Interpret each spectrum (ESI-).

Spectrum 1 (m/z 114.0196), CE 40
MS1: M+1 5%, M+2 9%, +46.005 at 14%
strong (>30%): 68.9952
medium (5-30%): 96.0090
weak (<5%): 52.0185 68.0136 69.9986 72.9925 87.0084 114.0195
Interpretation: Ion C4H4NO3-, likely [M-H]- of C4H5NO3; structure open. Some main peaks are unassigned, so the spectrum may be mixed. RT 408 s.

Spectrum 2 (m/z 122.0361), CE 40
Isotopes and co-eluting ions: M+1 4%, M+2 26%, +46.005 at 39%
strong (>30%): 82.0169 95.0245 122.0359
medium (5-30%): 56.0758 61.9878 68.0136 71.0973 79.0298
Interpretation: Tentative composition C5H4N3O-. This scan alone may not settle the call. Confidence 0.76. RT 408 s.
Annotated peaks: 68.0136 = C3H2NO- (C2H2N2 lost); 79.0298 = C4H3N2- (HNCO lost); 82.0169 = C3H2N2O-•; 95.0245 = C4H3N2O- (HCN lost); 122.0359 = precursor

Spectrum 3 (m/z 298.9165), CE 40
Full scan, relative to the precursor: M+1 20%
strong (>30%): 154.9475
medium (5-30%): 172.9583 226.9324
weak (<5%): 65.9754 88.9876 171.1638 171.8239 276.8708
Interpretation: Reads as inorganic or metal-containing ion. Confidence 0.80. RT 396 s.

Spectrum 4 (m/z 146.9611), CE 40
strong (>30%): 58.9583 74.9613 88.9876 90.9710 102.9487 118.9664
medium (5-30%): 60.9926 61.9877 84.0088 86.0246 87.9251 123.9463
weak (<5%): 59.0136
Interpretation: Reads as inorganic or metal-containing ion. Confidence 0.80. The spectrum may be mixed. RT 395 s.

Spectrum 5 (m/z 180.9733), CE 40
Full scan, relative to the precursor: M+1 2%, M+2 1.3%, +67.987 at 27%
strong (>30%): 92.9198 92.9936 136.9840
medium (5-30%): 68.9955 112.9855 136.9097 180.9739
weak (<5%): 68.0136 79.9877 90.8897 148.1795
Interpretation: Reads as inorganic or metal-containing ion. Confidence 0.80. RT 398 s.

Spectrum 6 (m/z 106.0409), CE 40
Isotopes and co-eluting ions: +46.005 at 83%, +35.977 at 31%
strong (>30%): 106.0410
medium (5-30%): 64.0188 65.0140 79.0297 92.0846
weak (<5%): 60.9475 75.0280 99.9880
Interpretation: Ion C5H4N3-, likely [M-H]- of C5H5N3; structure open. This scan alone may not settle the call. Confidence 0.88. RT 410 s.
Annotated peaks: 64.0188 = C4H2N- (CH2N2 lost); 65.0140 = C3HN2- (C2H3N lost); 79.0297 = C4H3N2- (HCN lost); 106.0410 = precursor
Ranked candidates for C5H5N3 [M-H]-: 2-ethanimidoylpropanedinitrile, CC(=N)C(C#N)C#N 16%; other 84%

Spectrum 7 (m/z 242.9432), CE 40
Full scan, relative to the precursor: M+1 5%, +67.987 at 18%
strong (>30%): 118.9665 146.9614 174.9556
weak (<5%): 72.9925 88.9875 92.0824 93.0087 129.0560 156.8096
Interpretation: Reads as inorganic or metal-containing ion. Confidence 0.80. RT 410 s.

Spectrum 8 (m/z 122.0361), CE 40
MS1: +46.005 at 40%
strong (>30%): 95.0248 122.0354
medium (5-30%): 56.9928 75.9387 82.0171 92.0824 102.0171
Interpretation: Tentative composition C5H4N3O-. This scan alone may not settle the call. RT 396 s.

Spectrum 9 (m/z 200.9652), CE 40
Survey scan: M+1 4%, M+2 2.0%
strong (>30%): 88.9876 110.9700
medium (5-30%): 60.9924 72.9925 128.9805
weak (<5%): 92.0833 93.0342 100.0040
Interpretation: Reads as inorganic or metal-containing ion. Confidence 0.80. RT 403 s.

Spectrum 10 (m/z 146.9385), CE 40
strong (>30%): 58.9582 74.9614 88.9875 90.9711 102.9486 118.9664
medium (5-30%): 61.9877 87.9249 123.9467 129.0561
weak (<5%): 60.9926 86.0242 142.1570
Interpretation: Reads as inorganic or metal-containing ion. Confidence 0.80. The spectrum may be mixed. RT 410 s.

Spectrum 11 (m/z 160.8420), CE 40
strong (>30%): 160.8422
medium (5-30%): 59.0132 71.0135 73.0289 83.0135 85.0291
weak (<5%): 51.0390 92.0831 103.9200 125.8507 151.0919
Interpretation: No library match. No confident formula. RT 408 s.

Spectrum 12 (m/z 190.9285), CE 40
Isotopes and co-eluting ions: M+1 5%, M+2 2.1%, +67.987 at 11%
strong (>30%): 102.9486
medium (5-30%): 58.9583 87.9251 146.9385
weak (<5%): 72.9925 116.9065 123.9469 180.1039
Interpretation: Reads as inorganic or metal-containing ion. Confidence 0.80. RT 406 s.

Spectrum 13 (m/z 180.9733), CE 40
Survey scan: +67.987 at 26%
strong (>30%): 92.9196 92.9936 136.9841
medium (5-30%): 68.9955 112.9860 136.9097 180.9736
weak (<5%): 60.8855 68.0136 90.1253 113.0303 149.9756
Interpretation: Reads as inorganic or metal-containing ion. Confidence 0.80. RT 409 s.

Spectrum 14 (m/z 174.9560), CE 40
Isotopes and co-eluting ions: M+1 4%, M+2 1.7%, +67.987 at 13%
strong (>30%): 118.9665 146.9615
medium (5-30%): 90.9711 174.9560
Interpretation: Likely calcium adduct ion: CaC3H3O6-. Confidence 0.89. RT 401 s.

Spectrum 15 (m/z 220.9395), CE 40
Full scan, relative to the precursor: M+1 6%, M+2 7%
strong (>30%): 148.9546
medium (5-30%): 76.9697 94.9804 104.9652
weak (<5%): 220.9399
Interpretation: Reads as inorganic or metal-containing ion. Confidence 0.80. RT 403 s.

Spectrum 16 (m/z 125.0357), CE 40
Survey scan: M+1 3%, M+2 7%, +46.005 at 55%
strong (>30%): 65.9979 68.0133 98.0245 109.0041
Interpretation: Ion C5H5N2O2-, likely [M-H]- of C5H6N2O2; structure open. Confidence 0.90. RT 403 s.
Annotated peaks: 65.9979 = C3NO- (C2H5NO lost); 68.0133 = C3H2NO- (C2H3NO lost); 98.0245 = C4H4NO2- (HCN lost); 109.0041 = C4HN2O2- (CH4 lost)

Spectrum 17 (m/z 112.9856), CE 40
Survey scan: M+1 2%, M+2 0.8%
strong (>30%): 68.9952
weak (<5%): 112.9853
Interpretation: Likely Trifluoroacetic acid, O=C(O)C(F)(F)F (C2HF3O2, [M-H]-). Likely class: Carboxylic acids and derivatives. This scan alone may not settle the call. Confidence 0.77. RT 396 s.
Annotated peaks: 68.9952 = CF3- (CO2 lost); 112.9853 = precursor
Ranked candidates for C2HF3O2 [M-H]-: Trifluoroacetic acid, O=C(O)C(F)(F)F 77%; other 23%

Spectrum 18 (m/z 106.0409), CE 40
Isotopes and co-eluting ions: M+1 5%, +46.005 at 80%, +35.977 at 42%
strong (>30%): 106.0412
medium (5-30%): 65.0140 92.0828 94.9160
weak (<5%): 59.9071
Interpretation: Composition C5H4N3-; not identified further. This scan alone may not settle the call. RT 400 s.

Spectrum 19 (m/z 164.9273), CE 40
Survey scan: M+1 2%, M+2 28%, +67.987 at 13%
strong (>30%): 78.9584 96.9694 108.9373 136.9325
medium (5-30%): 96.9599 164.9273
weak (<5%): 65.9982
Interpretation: Reads as inorganic or metal-containing ion. Confidence 0.80. RT 405 s.

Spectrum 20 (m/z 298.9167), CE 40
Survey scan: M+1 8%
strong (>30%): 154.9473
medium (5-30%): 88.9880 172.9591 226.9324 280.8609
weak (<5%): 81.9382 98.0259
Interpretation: Reads as inorganic or metal-containing ion. Confidence 0.80. RT 406 s.

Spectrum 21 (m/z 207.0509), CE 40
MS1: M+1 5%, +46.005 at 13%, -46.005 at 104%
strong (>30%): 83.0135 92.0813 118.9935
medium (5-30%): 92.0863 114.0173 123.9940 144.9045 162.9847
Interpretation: Composition C7H11O7-; not identified further. Some main peaks are unassigned, so the spectrum may be mixed. RT 395 s.

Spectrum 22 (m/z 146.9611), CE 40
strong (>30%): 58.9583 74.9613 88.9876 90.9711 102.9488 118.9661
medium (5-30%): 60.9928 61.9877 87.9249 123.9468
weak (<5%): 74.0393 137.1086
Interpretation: Reads as inorganic or metal-containing ion. Confidence 0.80. The spectrum may be mixed. RT 408 s.

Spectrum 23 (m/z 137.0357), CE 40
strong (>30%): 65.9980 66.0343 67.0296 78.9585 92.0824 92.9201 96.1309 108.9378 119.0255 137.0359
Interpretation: Composition C6H5N2O2-; not identified further. The spectrum may be mixed. RT 411 s.

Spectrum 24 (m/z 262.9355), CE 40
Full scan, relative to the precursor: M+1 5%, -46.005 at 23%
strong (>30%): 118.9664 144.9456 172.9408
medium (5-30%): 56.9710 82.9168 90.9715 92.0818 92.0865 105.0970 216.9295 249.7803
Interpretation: Reads as inorganic or metal-containing ion. Confidence 0.80. RT 397 s.

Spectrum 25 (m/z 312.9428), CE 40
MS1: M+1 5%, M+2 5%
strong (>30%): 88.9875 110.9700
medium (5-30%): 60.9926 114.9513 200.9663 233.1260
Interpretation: Reads as inorganic or metal-containing ion. Confidence 0.80. RT 404 s.

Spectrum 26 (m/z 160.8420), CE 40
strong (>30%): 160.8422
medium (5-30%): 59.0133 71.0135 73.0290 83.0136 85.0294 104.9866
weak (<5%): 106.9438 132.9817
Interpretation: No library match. No confident formula. RT 397 s.

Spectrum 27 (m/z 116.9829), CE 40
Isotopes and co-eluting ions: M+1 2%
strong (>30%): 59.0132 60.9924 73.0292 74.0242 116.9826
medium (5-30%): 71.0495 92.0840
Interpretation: Ion C3HO5-, likely [M-H]- of C3H2O5; structure open. RT 413 s.

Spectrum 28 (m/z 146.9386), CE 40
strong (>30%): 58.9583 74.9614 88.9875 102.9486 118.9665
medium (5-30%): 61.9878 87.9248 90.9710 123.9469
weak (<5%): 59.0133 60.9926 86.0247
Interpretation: Reads as inorganic or metal-containing ion. Confidence 0.80. The spectrum may be mixed. RT 399 s.

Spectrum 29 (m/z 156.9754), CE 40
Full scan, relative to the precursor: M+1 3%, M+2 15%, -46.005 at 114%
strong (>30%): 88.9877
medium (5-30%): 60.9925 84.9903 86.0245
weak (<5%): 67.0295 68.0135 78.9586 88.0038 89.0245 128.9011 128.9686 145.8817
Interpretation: Likely magnesium adduct ion: MgC5H2O3Na-. Confidence 0.51. RT 403 s.

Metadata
Source: Canis lupus familiaris
Instrument: Thermo Q Exactive Orbitrap
Material: serum
Run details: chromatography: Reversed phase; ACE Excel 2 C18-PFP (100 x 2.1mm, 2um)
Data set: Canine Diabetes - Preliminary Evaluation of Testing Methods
